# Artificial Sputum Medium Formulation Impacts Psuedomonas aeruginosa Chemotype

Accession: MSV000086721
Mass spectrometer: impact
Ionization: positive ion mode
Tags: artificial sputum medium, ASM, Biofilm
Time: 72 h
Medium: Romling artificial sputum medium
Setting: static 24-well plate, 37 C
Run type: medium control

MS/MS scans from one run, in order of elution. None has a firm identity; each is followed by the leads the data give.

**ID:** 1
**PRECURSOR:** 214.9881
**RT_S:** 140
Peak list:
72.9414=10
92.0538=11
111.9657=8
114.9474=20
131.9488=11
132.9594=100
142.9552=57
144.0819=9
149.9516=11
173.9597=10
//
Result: Likely inorganic or metal-containing ion.

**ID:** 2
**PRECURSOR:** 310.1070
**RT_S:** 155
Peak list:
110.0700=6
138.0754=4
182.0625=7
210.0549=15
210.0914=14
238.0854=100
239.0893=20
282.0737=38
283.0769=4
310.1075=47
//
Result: Best ion formula, uncertain: C18H16NO4+. A better scan would help confirm this.

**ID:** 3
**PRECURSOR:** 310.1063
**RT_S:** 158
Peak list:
95.0871=7
110.0724=8
210.0550=36 C13H8NO2+
210.0924=28 C14H12NO+
211.0907=7
217.1366=9
238.0868=100 C15H12NO2+ (C3H4O2 lost)
239.0890=15
282.0769=54 C16H12NO4+ (C2H4 lost)
310.1088=70 C18H16NO4+ precursor
//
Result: Ion C18H16NO4+, likely [M+H]+ of C18H15NO4; structure open. A better scan would help confirm this.

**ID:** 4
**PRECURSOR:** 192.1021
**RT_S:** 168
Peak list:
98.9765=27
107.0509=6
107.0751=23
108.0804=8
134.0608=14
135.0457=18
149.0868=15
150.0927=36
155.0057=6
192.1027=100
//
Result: Composition C11H14NO2+; not identified further.

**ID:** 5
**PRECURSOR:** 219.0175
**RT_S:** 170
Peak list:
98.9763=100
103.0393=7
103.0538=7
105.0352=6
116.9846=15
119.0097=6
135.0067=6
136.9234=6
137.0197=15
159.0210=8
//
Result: Likely inorganic or metal-containing ion. A better scan would help confirm this.

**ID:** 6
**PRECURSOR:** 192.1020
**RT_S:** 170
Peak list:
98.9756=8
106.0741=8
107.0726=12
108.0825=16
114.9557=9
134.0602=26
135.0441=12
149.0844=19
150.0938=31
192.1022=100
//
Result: Composition C11H14NO2+; not identified further. A better scan would help confirm this.

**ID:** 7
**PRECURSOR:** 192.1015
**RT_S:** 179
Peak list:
98.9757=6
106.0645=7 C7H8N+ (C4H6O2 lost)
107.0540=10
107.0752=8
108.0809=14 C7H10N+ (C4H4O2 lost)
134.0600=16 C8H8NO+ (C3H6O lost)
149.0842=20 C9H11NO+•
150.0918=49 C9H12NO+ (C2H2O lost)
151.0969=6
192.1015=100 C11H14NO2+ precursor
//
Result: Composition C11H14NO2+; not identified further. A better scan would help confirm this.

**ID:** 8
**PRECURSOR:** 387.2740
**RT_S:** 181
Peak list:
70.0677=5
159.0658=3
178.1213=18 C9H17NNaO+
188.0742=3
200.1008=3
204.0485=3
205.1315=100 C10H18N2NaO+
206.1370=12
207.1024=3
281.0535=3
//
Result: Best ion formula, uncertain: C20H36N4NaO2+.

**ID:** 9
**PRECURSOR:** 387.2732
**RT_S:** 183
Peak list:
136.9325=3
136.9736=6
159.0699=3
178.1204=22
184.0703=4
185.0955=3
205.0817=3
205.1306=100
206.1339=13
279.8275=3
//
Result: Best ion formula, uncertain: C20H36N4NaO2+. A better scan would help confirm this.

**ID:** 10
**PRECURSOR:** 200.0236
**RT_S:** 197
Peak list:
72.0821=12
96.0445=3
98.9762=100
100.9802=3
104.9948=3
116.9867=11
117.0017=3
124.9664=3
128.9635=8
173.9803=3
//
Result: Likely inorganic or metal-containing ion.

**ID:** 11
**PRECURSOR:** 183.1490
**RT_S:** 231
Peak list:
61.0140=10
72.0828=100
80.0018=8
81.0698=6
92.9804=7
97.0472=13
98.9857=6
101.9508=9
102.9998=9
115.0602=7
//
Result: Composition C10H19N2O+; not identified further. A better scan would help confirm this. Much of the strong signal is not assigned to this ion.

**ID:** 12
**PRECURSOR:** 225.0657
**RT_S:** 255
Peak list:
101.9527=4
109.0662=4
152.0522=12
153.0602=4
163.0181=3
179.0605=100 C12H7N2+ (CH2O2 lost)
180.0640=4
183.9728=3
207.0542=45
208.0580=11
//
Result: Likely phenazine-1-carboxylic acid, O=C(O)c1cccc2nc3ccccc3nc12 (C13H8N2O2, [M+H]+). A better scan would help confirm this.
Candidates for C13H8N2O2 [M+H]+, with the chance of each: phenazine-1-carboxylic acid, O=C(O)c1cccc2nc3ccccc3nc12, p=87%; something else, p=13%

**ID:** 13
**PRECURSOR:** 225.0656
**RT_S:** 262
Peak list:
145.0110=1
146.0640=1
152.0505=3
153.0443=4
171.0536=1
179.0600=100 C12H7N2+ (CH2O2 lost)
180.0630=14
207.0547=44
208.0586=5
225.0671=3 C13H9N2O2+ precursor
//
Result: phenazine-1-carboxylic acid, O=C(O)c1cccc2nc3ccccc3nc12; C13H8N2O2, [M+H]+. No standard was run. Class: Diazanaphthalenes. A better scan would help confirm this.
Candidates for C13H8N2O2 [M+H]+, with the chance of each: phenazine-1-carboxylic acid, O=C(O)c1cccc2nc3ccccc3nc12, p=93%; something else, p=7%

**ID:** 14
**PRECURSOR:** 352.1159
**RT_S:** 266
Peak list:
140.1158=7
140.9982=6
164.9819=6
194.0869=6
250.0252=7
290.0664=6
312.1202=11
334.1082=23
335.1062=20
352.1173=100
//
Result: Best ion formula, uncertain: C20H18NO5+. A better scan would help confirm this.

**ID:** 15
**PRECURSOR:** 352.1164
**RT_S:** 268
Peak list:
98.9778=6
194.9958=5
233.0496=5
252.0305=5
258.1224=5
306.0853=5
324.0851=8 C16H15NNaO5+ (C2H4 lost)
334.1064=39 C18H17NNaO4+ (H2O lost)
335.0995=6
352.1154=100 C18H19NNaO5+ precursor
//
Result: Composition C18H19NNaO5+; not identified further. A better scan would help confirm this.

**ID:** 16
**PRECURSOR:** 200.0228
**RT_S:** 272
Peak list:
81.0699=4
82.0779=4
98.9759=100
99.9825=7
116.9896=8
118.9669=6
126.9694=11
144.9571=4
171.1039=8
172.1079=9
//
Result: Likely inorganic or metal-containing ion.

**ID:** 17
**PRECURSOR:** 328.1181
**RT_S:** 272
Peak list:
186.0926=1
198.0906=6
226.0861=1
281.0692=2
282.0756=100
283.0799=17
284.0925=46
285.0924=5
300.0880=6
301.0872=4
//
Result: Ion C18H18NO5+, likely [M+H]+ of C18H17NO5; structure open.

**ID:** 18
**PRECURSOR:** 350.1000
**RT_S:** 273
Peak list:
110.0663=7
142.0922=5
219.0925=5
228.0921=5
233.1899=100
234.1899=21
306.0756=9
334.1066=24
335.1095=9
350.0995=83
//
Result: Best ion formula, uncertain: C18H17NNaO5+. A better scan would help confirm this. Much of the strong signal is not assigned to this ion.

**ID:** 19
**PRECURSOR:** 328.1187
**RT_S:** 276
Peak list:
152.0275=3
198.0909=7
210.0909=3
280.0620=10 C16H10NO4+ (C2H8O lost)
281.0662=4
282.0759=100 C16H12NO4+ (C2H6O lost)
283.0794=25
284.0919=45 C16H14NO4+ (C2H4O lost)
285.0987=4
300.0886=4 C16H14NO5+ (C2H4 lost)
//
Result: Best ion formula, uncertain: C18H18NO5+. A better scan would help confirm this.

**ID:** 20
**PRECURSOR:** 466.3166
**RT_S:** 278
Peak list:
158.0810=21 C7H12NO3+ (*C(C)CCC(=O)NCC(=O)O)
199.1492=15 C15H19+
209.1324=23 C16H17+
213.1632=25
227.1433=26 C16H19O+
319.2430=32 C24H31+
337.2523=78 C24H33O+
338.2580=25
412.2847=100 C26H38NO3+ (3 H2O lost)
413.2887=34
//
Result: Likely glycocholic acid, CC(CCC(=O)NCC(=O)O)C1CCC2C3C(O)CC4CC(O)CCC4(C)C3CC(O)C12C (C26H43NO6, [M+H]+).
Candidates for C26H43NO6 [M+H]+, with the chance of each: glycocholic acid, CC(CCC(=O)NCC(=O)O)C1CCC2C3C(O)CC4CC(O)CCC4(C)C3CC(O)C12C, p=89%; something else, p=11%

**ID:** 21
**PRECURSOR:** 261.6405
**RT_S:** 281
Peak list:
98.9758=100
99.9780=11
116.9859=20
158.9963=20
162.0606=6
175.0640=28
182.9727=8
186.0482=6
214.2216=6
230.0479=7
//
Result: Likely inorganic or metal-containing ion.

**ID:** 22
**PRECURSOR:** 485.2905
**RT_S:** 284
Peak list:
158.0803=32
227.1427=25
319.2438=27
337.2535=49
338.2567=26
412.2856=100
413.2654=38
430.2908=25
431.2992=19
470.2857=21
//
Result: No annotation.

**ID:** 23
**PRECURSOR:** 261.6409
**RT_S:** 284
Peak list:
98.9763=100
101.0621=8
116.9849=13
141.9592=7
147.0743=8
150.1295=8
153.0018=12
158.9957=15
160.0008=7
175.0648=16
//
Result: Likely inorganic or metal-containing ion. A better scan would help confirm this.

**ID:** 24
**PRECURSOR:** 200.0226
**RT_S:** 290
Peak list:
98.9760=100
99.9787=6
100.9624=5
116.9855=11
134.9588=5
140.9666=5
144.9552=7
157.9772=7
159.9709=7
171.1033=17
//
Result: Likely inorganic or metal-containing ion.

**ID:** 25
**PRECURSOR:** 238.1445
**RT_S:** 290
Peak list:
94.0650=6 C6H8N+
98.9782=10
109.0670=7
136.1122=15 C9H14N+
148.0769=5 C9H10NO+ (C4H10O2 lost)
149.0819=11
156.8922=9
178.1226=100 C11H16NO+ (C2H4O2 lost)
179.1272=10
238.1437=21 C13H20NO3+ precursor
//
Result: Ion C13H20NO3+, likely [M+H]+ of C13H19NO3; structure open. A better scan would help confirm this.

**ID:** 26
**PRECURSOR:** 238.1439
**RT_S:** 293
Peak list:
91.0557=6
98.9753=8
109.0648=10 C7H9O+
136.1118=23 C9H14N+
137.0963=8 C9H13O+
148.0760=11 C9H10NO+ (C4H10O2 lost)
156.8851=6
178.1225=100 C11H16NO+ (C2H4O2 lost)
179.1270=8
238.1427=8 C13H20NO3+ precursor
//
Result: Ion C13H20NO3+, likely [M+H]+ of C13H19NO3; structure open.

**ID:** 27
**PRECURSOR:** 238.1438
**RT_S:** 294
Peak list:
98.9766=6
109.0648=15 C7H9O+
119.0855=6 C9H11+
136.1124=16 C9H14N+
137.1163=6
148.0771=15 C9H10NO+ (C4H10O2 lost)
150.1293=5
178.1231=100 C11H16NO+ (C2H4O2 lost)
179.1245=12
238.1445=11 C13H20NO3+ precursor
//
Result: Ion C13H20NO3+, likely [M+H]+ of C13H19NO3; structure open.

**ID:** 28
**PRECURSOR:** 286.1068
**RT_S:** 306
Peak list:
159.0698=8
175.0144=28
176.0180=6
184.1123=9 C13H14N+
212.1084=17 C14H14NO+ (C2H2O3 lost)
213.1148=5
240.2333=9
268.0967=100 C16H14NO3+ (H2O lost)
269.0982=11
270.1856=29
//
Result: Likely Coumarin 343, O=C(O)c1cc2cc3c4c(c2oc1=O)CCCN4CCC3 (C16H15NO4, [M+H]+).
Candidates for C16H15NO4 [M+H]+, with the chance of each: Coumarin 343, O=C(O)c1cc2cc3c4c(c2oc1=O)CCCN4CCC3, p=70%; something else, p=30%

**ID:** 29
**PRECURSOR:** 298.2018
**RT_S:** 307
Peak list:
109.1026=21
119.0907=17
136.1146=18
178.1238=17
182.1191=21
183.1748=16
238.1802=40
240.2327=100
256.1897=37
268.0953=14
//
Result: Best ion formula, uncertain: C16H28NO4+. Much of the strong signal is not assigned to this ion.

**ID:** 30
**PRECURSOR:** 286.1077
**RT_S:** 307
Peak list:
159.0675=10
175.0155=15
176.0169=4
184.1117=6 C13H14N+
185.1125=4
212.1069=21 C14H14NO+ (C2H2O3 lost)
213.1089=3
268.0968=100 C16H14NO3+ (H2O lost)
269.1017=18
270.1851=13
//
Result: Ion C16H16NO4+, likely [M+H]+ of C16H15NO4; structure open. A better scan would help confirm this.
Candidates for C16H15NO4 [M+H]+, with the chance of each: Coumarin 343, O=C(O)c1cc2cc3c4c(c2oc1=O)CCCN4CCC3, p=37%; something else, p=63%

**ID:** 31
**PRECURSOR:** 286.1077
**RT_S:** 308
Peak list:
158.0682=2
175.0155=11
184.1120=8 C13H14N+
212.1069=10 C14H14NO+ (C2H2O3 lost)
213.1097=4
240.1041=2
268.0965=100 C16H14NO3+ (H2O lost)
269.1014=13
270.1071=1
270.1849=6
//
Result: Likely Coumarin 343, O=C(O)c1cc2cc3c4c(c2oc1=O)CCCN4CCC3 (C16H15NO4, [M+H]+).
Candidates for C16H15NO4 [M+H]+, with the chance of each: Coumarin 343, O=C(O)c1cc2cc3c4c(c2oc1=O)CCCN4CCC3, p=82%; something else, p=18%

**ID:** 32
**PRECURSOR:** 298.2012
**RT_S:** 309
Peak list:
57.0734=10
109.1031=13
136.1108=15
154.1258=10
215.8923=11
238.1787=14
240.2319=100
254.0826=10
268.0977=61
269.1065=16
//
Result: Best ion formula, uncertain: C16H28NO4+. Much of the strong signal is not assigned to this ion.

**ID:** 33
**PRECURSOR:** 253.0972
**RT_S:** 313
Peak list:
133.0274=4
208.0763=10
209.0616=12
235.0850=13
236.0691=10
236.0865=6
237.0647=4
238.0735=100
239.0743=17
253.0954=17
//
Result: Precursor loses CH3NO to 208.0763. Ranked ion formulas (unconfirmed): C15H13N2O2+, score 0.94. Top candidate: [M+H]+ of C15H12N2O2.

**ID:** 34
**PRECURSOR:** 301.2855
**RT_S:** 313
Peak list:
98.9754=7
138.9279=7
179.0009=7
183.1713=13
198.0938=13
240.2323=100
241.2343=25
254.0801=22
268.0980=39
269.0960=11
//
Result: [M+H]+ of C17H36N2O2; a weak lead is lauramidopropyl dimethylamine oxide, CCCCCCCCCCCC(=O)NCCC[N+](C)(C)[O-] or something close to it. Much of the strong signal is not assigned to this ion.
